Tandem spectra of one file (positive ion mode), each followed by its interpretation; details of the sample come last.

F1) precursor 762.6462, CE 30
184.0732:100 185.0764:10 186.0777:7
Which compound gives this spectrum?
Tentatively the lipid SM 37:1;O2 (C42H85N2O6P, [M+NH4]+). This scan alone may not settle the call. Estimated probability 0.67. The spectrum may be mixed. Retention time: 15.1 min.
Peak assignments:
  184.0732 = C5H15NO4P+

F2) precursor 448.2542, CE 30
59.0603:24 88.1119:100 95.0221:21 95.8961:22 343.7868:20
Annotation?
By mass alone: 88.1119 C5H14N+, 59.0603 C2H7N2+. Formula: undetermined. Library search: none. The spectrum may be mixed. Retention time: 15.0 min.

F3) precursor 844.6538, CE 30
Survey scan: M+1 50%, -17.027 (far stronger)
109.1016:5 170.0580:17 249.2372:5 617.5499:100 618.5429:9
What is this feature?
Best ion formula, uncertain: C46H91N3O8P+. This ion alone may not settle the call. Estimated probability 0.77. Retention time: 15.1 min.
Peak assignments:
  618.5429 = C39H72NO4+
  617.5499 = C40H73O4+
  170.0580 = C4H13NO4P+
  109.1016 = C8H13+

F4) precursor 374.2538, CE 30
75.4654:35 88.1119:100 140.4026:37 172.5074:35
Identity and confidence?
Best ion formula, uncertain: C19H36NO6+. This scan alone may not settle the call. Much of the strong signal is not assigned to this ion. The spectrum may be mixed. Retention time: 15.0 min.

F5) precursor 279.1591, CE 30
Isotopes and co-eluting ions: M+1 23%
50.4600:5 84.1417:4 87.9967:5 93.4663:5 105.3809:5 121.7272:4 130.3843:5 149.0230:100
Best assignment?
Likely formula C16H22O4 ([M+H]+, ion C16H23O4+). Likely class: Benzene and substituted derivatives. This scan alone may not settle the call. Estimated probability 0.71. Retention time: 15.1 min.
Possible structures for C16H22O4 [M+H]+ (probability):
  0.31 Dibutyl phthalate, CCCCOC(=O)c1ccccc1C(=O)OCCCC
  0.03 Diisobutyl phthalate, CC(C)COC(=O)c1ccccc1C(=O)OCC(C)C
  0.03 Octyl hydrogen phthalate, CCCCCCCCOC(=O)c1ccccc1C(=O)O
  0.63 none of these
Peak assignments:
  149.0230 = C8H5O3+

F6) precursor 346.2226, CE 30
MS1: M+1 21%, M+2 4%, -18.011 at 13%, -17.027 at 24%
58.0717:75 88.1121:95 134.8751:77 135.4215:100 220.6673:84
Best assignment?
Best ion formula, uncertain: C17H32NO6+. This scan alone may not settle the call. Much of the strong signal is not assigned to this ion. Retention time: 15.0 min.

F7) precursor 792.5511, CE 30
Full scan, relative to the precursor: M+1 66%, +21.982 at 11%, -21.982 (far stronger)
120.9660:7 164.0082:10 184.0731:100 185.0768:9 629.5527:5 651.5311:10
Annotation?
Best ion formula, uncertain: C43H80NNaO8P+. This scan alone may not settle the call. Estimated probability 0.80. Retention time: 15.1 min.
Peak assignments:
  651.5311 = C41H72NaO4+
  164.0082 = C2H8NNaO4P+

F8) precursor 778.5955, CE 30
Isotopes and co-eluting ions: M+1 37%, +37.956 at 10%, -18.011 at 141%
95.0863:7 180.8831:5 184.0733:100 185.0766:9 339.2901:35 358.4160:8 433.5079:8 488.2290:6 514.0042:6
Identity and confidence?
Likely formula C42H84NO9P ([M+H]+, ion C42H85NO9P+). Likely class: Glycerophospholipids. This scan alone may not settle the call. Estimated probability 0.87. Retention time: 15.1 min.
Peak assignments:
  184.0733 = C5H15NO4P+
  95.0863 = C7H11+

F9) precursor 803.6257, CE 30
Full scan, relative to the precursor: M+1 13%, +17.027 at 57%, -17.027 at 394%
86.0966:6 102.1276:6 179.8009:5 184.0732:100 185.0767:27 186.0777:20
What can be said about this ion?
Best ion formula, uncertain: C44H88N2O8P+. This ion alone may not settle the call. Estimated probability 0.60. Retention time: 15.0 min.
Peak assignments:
  184.0732 = C5H15NO4P+
  102.1276 = C6H16N+
  86.0966 = C5H12N+

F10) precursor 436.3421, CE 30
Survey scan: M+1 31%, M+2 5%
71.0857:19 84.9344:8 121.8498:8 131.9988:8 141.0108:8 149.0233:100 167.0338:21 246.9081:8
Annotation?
Likely formula C26H42O4 ([M+NH4]+, ion C26H46NO4+). Likely class: Benzene and substituted derivatives. Estimated probability 0.91. Retention time: 15.1 min.
Possible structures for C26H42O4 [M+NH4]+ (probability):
  0.11 Dinonyl phthalate, CCCCCCCCCOC(=O)c1ccccc1C(=O)OCCCCCCCCC
  0.05 Octyl decyl phthalate, CCCCCCCCCCOC(=O)c1ccccc1C(=O)OCCCCCCCC
  0.04 1-O-heptyl 2-O-undecyl benzene-1,2-dicarboxylate, CCCCCCCCCCCOC(=O)c1ccccc1C(=O)OCCCCCCC
  0.03 bis(2-ethylheptyl) benzene-1,2-dicarboxylate, CCCCCC(CC)COC(=O)c1ccccc1C(=O)OCC(CC)CCCCC
  0.77 none of these
Peak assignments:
  167.0338 = C8H7O4+
  149.0233 = C8H5O3+
  71.0857 = C5H11+

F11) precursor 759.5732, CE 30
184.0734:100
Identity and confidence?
Probably PC 34:2, C42H80NO8P, as [M+H]+. The selected precursor is its M+1 isotope peak. Estimated probability 0.86. The spectrum may be mixed. Retention time: 15.0 min.

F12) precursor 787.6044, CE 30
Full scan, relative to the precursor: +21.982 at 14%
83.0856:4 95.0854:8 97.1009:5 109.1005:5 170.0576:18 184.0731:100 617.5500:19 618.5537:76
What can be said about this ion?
The ion is C44H85NO8P+. Likely class: Glycerophospholipids. The selected precursor is its M+1 isotope peak. Estimated probability 0.98. Retention time: 15.0 min.

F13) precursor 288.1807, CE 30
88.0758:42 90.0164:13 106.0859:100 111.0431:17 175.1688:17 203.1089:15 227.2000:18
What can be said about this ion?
Best ion formula, uncertain: C14H26NO5+. This scan alone may not settle the call. Estimated probability 0.88. The spectrum may be mixed. Retention time: 15.1 min.
Peak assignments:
  175.1688 = C10H23O2+
  111.0431 = C6H7O2+
  106.0859 = C4H12NO2+
  88.0758 = C4H10NO+

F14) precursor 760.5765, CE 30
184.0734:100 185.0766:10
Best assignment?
Tentatively the lipid PC 34:2 (C42H80NO8P, [M+H]+). The selected precursor is its M+2 isotope peak. Estimated probability 0.67. The spectrum may be mixed. Retention time: 15.0 min.

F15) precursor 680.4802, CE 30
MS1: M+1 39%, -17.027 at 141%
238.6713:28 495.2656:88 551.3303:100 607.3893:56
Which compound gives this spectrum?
Best ion formula, uncertain: C42H67NO4P+. This scan alone may not settle the call. Estimated probability 0.69. Retention time: 15.1 min.
Peak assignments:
  607.3893 = C38H56O4P+
  495.2656 = C30H40O4P+

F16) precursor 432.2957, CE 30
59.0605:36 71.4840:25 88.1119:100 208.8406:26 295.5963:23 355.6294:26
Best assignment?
Best ion formula, uncertain: C22H42NO7+. This scan alone may not settle the call. Much of the strong signal is not assigned to this ion. The spectrum may be mixed. Retention time: 15.0 min.

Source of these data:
Instrument: Thermo Orbitrap ID-X Tribrid
Run type: pooled QC
Method: positive mode lipidomics, C18
This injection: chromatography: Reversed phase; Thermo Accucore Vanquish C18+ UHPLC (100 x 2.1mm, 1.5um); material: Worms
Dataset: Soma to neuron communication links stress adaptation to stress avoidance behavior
